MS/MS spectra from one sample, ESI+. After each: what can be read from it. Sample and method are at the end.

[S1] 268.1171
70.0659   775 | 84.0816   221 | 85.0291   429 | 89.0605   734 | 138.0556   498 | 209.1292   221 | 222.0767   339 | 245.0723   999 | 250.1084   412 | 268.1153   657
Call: Mass differences fit H2O to 250.1084, C2H6O to 222.0767. Small ions: 138.0556 C7H8NO2+, 89.0605 C4H9O2+, 85.0291 C4H5O2+, 84.0816 C5H10N+, 70.0659 C4H8N+. Possible markers: 89.0605 (polyethylene glycol unit), 84.0816 (lysine or pipecolate immonium), 70.0659 (proline immonium). tR 4.6 min.

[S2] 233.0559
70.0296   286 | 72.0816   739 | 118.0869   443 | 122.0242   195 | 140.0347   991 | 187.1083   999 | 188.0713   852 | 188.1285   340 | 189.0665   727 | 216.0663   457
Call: Mass differences fit CO2 to 189.0665. Small ions: 140.0347 C6H6NO3+, 70.0296 C3H4NO+. tR 4.7 min.

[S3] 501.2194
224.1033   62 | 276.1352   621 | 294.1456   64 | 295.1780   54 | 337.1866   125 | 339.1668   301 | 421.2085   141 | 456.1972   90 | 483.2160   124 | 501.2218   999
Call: Tentatively 3-(4-hydroxyphenyl)-2-(2-hydroxypropylamino)propanoic acid, CC(O)CNC(Cc1ccc(O)cc1)C(=O)O or a related isomer (C12H17NO4, [2M+Na]+). Another ion of the same compound would help confirm this. (p = 0.55). tR 4.6 min.
Annotated peaks: 276.1352: C14H21NaO4+• | 337.1866: C15H29O8+ loss of C9H5N2Na | 421.2085: C20H32NNaO7+• | 501.2218: C24H34N2NaO8+ precursor

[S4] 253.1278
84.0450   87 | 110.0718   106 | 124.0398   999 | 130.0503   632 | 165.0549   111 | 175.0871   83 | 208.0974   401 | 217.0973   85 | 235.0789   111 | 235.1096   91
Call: Small ions: 130.0503 C5H8NO3+, 110.0718 C5H8N3+, 84.0450 C4H6NO+. tR 4.7 min.

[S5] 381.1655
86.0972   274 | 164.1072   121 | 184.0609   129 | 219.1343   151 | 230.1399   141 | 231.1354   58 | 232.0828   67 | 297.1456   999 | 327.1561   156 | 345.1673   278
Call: Candidate ion formulas, none certain: C18H25N2O7+, score 0.58. If right, neutral C18H24N2O7, [M+H]+. Under C18H25N2O7+: peaks explained: 327.1561 C15H23N2O6+, 297.1456 C14H21N2O5+, 232.0828 C9H14NO6+, 231.1354 C10H19N2O4+, 230.1399 C11H20NO4+, 219.1343 C9H19N2O4+, 184.0609 C8H10NO4+, 164.1072 C10H14NO+, 86.0972 C5H12N+. tR 4.7 min.

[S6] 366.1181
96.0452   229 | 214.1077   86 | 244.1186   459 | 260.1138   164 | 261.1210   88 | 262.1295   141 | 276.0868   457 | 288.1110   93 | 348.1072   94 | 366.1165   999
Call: Small ions: 96.0452 C5H6NO+. tR 4.7 min.

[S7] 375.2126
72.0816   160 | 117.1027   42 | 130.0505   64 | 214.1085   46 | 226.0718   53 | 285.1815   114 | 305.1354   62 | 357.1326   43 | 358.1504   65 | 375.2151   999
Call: Small ions: 130.0505 C5H8NO3+, 117.1027 C5H13N2O+, 72.0816 C4H10N+. tR 4.7 min.

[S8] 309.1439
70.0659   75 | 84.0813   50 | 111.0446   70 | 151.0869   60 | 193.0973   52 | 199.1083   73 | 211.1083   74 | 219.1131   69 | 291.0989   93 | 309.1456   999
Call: Ion formula probably C15H21N2O5+. The call may need more than this one scan. (p = 0.72). tR 4.7 min.
Annotated peaks: 70.0659: C4H8N+ | 84.0813: C5H10N+ | 111.0446: C6H7O2+ loss of C9H14N2O3 | 151.0869: C8H11N2O+ loss of C7H10O4 | 193.0973: C10H13N2O2+ loss of C5H8O3 | 199.1083: C9H15N2O3+ loss of C6H6O2 | 211.1083: C10H15N2O3+ loss of C5H6O2 | 219.1131: C12H15N2O2+ loss of C3H6O3 | 309.1456: C15H21N2O5+ precursor

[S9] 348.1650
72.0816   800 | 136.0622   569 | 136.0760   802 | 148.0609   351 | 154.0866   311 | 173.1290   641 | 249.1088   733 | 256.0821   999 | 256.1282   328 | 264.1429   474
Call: Ion formula probably C15H26NO8+. tR 4.7 min.

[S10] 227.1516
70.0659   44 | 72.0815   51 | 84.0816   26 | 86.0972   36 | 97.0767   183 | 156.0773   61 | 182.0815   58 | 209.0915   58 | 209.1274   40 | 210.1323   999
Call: Small ions: 156.0773 C6H10N3O2+, 97.0767 C5H9N2+, 72.0815 C4H10N+. tR 4.7 min.

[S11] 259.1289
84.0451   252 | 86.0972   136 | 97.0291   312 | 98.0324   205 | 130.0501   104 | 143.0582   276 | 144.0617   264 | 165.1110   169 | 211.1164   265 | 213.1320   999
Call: Small ions: 130.0501 C5H8NO3+, 97.0291 C5H5O2+, 86.0972 C5H12N+, 84.0451 C4H6NO+. Possible markers: 84.0451 (glutamate or glutamine fragment). tR 4.7 min.

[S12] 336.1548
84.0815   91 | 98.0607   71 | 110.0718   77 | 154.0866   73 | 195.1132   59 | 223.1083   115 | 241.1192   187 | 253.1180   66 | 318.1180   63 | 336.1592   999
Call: Small ions: 154.0866 C8H12NO2+, 110.0718 C5H8N3+, 98.0607 C5H8NO+, 84.0815 C5H10N+. Possible markers: 110.0718 (histidine immonium), 84.0815 (lysine or pipecolate immonium). Candidate ion formulas, none certain: C16H22N3O5+, score 0.27. tR 4.6 min.

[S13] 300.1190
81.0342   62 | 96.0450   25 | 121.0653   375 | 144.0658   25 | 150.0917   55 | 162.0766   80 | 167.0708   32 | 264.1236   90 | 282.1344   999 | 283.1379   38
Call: Small ions: 150.0917 C9H12NO+, 81.0342 C5H5O+. tR 4.6 min.

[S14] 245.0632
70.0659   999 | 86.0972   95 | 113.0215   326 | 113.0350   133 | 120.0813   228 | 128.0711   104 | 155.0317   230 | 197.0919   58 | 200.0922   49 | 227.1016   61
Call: Mass differences fit C5H8O4 to 113.0215. Small ions: 113.0350 C4H5N2O2+. tR 4.6 min.

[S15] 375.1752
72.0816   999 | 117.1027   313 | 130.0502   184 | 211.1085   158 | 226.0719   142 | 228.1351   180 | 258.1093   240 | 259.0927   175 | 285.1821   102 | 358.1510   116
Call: Ion formula probably C16H27N2O8+. The call may need more than this one scan. (p = 0.55). tR 4.7 min.
Annotated peaks: 72.0816: C4H10N+ | 117.1027: C5H13N2O+ | 130.0502: C5H8NO3+ | 211.1085: C10H15N2O3+ loss of C6H12O5 | 226.0719: C10H12NO5+ loss of C6H15NO3 | 259.0927: C10H15N2O6+ loss of C6H12O2 | 285.1821: C14H25N2O4+ loss of C2H2O4 | 358.1510: C16H24NO8+ loss of NH3

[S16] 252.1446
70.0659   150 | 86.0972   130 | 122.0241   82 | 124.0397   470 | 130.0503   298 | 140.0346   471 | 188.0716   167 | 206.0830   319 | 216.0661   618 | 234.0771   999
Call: Ion formula probably C10H22NO6+. Another ion of the same compound would help confirm this. Some main peaks are unassigned, so the spectrum may be mixed. tR 4.7 min.

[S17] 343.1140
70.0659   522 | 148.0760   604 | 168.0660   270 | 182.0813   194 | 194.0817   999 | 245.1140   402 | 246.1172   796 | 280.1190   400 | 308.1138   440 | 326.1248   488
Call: Small ions: 168.0660 C8H10NO3+, 70.0659 C4H8N+. Possible markers: 70.0659 (proline immonium). Candidate ion formulas, none certain: C15H23N2O3S2+, score 0.15. tR 4.6 min.

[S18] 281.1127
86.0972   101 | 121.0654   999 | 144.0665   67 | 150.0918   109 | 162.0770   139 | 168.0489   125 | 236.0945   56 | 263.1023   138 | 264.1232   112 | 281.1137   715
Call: C13H17N2O5+; most likely C13H16N2O5 as [M+H]+. No structure assigned. (p = 0.72). tR 4.6 min.
Annotated peaks: 86.0972: C5H12N+ loss of C8H5NO5 | 121.0654: C8H9O+ loss of C5H8N2O4 | 144.0665: C6H10NO3+ loss of C7H7NO2 | 150.0918: C9H12NO+ loss of C4H5NO4 | 162.0770: C6H12NO4+ loss of C7H5NO | 281.1137: C13H17N2O5+ precursor

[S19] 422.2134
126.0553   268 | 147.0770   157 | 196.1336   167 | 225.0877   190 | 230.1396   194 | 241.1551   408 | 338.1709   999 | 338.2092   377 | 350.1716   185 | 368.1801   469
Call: C17H32N3O9+; most likely C17H31N3O9 as [M+H]+. No structure assigned. (p = 0.82). tR 4.6 min.
Annotated peaks: 126.0553: C6H8NO2+ | 147.0770: C5H11N2O3+ | 196.1336: C11H18NO2+ | 225.0877: C10H13N2O4+ loss of C7H19NO5 | 230.1396: C11H20NO4+ loss of C6H12N2O5 | 241.1551: C12H21N2O3+ loss of C5H11NO6 | 350.1716: C17H24N3O5+ loss of H8O4

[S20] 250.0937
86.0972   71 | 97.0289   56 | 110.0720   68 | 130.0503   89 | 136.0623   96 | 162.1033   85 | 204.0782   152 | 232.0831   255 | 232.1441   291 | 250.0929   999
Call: Mass differences fit H2O to 232.0831. Small ions: 136.0623 C5H6N5+, 130.0503 C5H8NO3+, 110.0720 C5H8N3+, 97.0289 C5H5O2+, 86.0972 C5H12N+. Possible markers: 136.0623 (protonated adenine), 110.0720 (histidine immonium), 86.0972 (leucine or isoleucine immonium). tR 4.7 min.

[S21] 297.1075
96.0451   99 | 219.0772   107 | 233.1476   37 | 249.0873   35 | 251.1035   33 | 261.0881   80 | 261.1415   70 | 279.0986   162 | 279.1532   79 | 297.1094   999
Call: Mass differences fit H2O to 279.0986, 2 H2O to 261.0881, CH2O2 to 251.1035. Candidate ion formulas, none certain: C13H17N2O6+, score 0.66. If right, neutral C13H16N2O6, [M+H]+. Under C13H17N2O6+: fragments: 279.0986 C13H15N2O5+, 261.0881 C13H13N2O4+, 251.1035 C12H15N2O4+, 249.0873 C12H13N2O4+, 219.0772 C11H11N2O3+, 96.0451 C5H6NO+. tR 4.6 min.

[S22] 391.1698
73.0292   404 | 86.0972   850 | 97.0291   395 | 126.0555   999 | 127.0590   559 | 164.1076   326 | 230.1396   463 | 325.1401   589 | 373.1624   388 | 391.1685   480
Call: Ion formula probably C16H27N2O9+. A better scan would help confirm this. (p = 0.63). tR 4.7 min.
Annotated peaks: 73.0292: C3H5O2+ | 86.0972: C5H12N+ | 97.0291: C5H5O2+ | 126.0555: C6H8NO2+ | 164.1076: C10H14NO+ | 230.1396: C11H20NO4+ loss of C5H7NO5 | 325.1401: C15H21N2O6+ loss of CH6O3 | 373.1624: C16H25N2O8+ loss of H2O | 391.1685: C16H27N2O9+ precursor

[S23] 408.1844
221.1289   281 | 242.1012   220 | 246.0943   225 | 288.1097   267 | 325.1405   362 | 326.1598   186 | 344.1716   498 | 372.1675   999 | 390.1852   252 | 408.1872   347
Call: No confident match or formula. tR 4.6 min.

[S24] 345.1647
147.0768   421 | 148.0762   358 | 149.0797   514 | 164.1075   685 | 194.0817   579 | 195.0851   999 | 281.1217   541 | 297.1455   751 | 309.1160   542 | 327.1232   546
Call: Small ions: 164.1075 C10H14NO+, 147.0768 C5H11N2O3+. tR 4.6 min.

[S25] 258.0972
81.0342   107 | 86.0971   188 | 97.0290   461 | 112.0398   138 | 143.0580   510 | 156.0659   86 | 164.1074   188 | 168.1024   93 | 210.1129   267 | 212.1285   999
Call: Ion formula probably C11H16NO6+. Another ion of the same compound would help confirm this. (p = 0.73). tR 4.7 min.
Annotated peaks: 81.0342: C5H5O+ loss of C6H11NO5 | 86.0971: C5H12N+ loss of C6H4O6 | 97.0290: C5H5O2+ loss of C6H11NO4 | 112.0398: C5H6NO2+ loss of C6H10O4 | 156.0659: C7H10NO3+ loss of C4H6O3 | 168.1024: C9H14NO2+ loss of C2H2O4

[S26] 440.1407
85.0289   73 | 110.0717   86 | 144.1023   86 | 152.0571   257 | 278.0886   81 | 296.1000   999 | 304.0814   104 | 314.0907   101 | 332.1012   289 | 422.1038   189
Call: Ion formula probably C17H22N5O9+. (p = 0.75). tR 4.7 min.
Annotated peaks: 85.0289: C4H5O2+ | 110.0717: C5H8N3+ | 144.1023: C7H14NO2+ | 152.0571: C5H6N5O+ | 278.0886: C10H16NO8+ loss of C7H6N4O | 296.1000: C11H14N5O5+ loss of C6H8O4 | 304.0814: C13H12N4O5+• | 314.0907: C14H12N5O4+ loss of C3H10O5 | 332.1012: C14H14N5O5+ loss of C3H8O4

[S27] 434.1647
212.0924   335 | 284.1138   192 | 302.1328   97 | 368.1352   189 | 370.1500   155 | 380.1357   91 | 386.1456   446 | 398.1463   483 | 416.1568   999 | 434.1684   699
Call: Mass differences fit H2O to 416.1568, 2 H2O to 398.1463, CH2O2 + H2O to 370.1500. tR 4.6 min.

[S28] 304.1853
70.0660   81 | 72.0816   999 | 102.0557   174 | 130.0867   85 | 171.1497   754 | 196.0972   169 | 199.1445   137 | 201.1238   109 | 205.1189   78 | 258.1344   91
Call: C13H26N3O5+; most likely C13H25N3O5 as [M+H]+. No structure assigned. (p = 0.78). tR 4.6 min.
Annotated peaks: 70.0660: C4H8N+ | 72.0816: C4H10N+ | 102.0557: C4H8NO2+ | 130.0867: C6H12NO2+ loss of C7H14N2O3 | 171.1497: C9H19N2O+ loss of C4H7NO4 | 196.0972: C10H14NO3+ loss of C3H12N2O2 | 199.1445: C10H19N2O2+ loss of C3H7NO3 | 201.1238: C9H17N2O3+ loss of C4H9NO2 | 205.1189: C8H17N2O4+ loss of C5H9NO | 258.1344: C12H20NO5+ loss of CH6N2

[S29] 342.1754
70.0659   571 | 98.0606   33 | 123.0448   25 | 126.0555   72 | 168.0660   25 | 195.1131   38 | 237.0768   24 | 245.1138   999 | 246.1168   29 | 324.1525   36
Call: Small ions: 126.0555 C6H8NO2+, 70.0659 C4H8N+. Possible markers: 70.0659 (proline immonium). tR 4.5 min.

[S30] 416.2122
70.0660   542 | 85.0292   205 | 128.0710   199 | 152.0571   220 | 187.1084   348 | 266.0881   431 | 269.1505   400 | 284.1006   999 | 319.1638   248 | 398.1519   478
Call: Small ions: 128.0710 C6H10NO2+, 85.0292 C4H5O2+, 70.0660 C4H8N+. Possible markers: 70.0660 (proline immonium). tR 4.7 min.

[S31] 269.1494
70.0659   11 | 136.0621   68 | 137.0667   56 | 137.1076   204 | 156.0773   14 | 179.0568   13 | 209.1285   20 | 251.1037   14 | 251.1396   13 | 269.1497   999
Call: Ion formula probably C13H21N2O4+. Another ion of the same compound would help confirm this. (p = 0.85). tR 4.7 min.
Annotated peaks: 70.0659: C4H8N+ loss of C9H13NO4 | 137.1076: C8H13N2+ loss of C5H8O4 | 209.1285: C11H17N2O2+ loss of C2H4O2 | 251.1396: C13H19N2O3+ loss of H2O | 269.1497: C13H21N2O4+ precursor

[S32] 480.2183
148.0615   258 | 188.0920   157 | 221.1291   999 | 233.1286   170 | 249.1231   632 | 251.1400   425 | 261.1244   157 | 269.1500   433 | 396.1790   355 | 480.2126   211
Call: Small ions: 148.0615 C5H10NO4+. tR 4.6 min.

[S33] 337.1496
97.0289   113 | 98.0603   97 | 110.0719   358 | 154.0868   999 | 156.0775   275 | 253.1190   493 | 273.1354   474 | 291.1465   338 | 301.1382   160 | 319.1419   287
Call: Mass differences fit CH2O2 to 291.1465, CH2O2 + H2O to 273.1354. Candidate ion formulas, none certain: C15H21N4O5+, score 0.78. If right, neutral C15H20N4O5, [M+H]+. Under C15H21N4O5+: fragment formulas: 319.1419 C15H19N4O4+, 291.1465 C14H19N4O3+, 273.1354 C14H17N4O2+, 253.1190 C12H17N2O4+, 156.0775 C6H10N3O2+, 154.0868 C8H12NO2+, 110.0719 C5H8N3+, 98.0603 C5H8NO+, 97.0289 C5H5O2+. tR 4.6 min.

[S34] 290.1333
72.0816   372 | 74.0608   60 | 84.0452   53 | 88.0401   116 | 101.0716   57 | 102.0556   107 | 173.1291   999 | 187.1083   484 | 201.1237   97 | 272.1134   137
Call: Small ions: 173.1291 C8H17N2O2+, 102.0556 C4H8NO2+, 101.0716 C4H9N2O+, 88.0401 C3H6NO2+, 84.0452 C4H6NO+, 74.0608 C3H8NO+, 72.0816 C4H10N+. tR 4.6 min.

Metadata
Source given for the study: cereal vinegar sediment (food)
Mass spectrometer: Q Exactive HF-X
Method: positive mode, HSS T3, Q Exactive HF-X
Material: cereal vinegar sediment
Extract: 80% methanol
Project: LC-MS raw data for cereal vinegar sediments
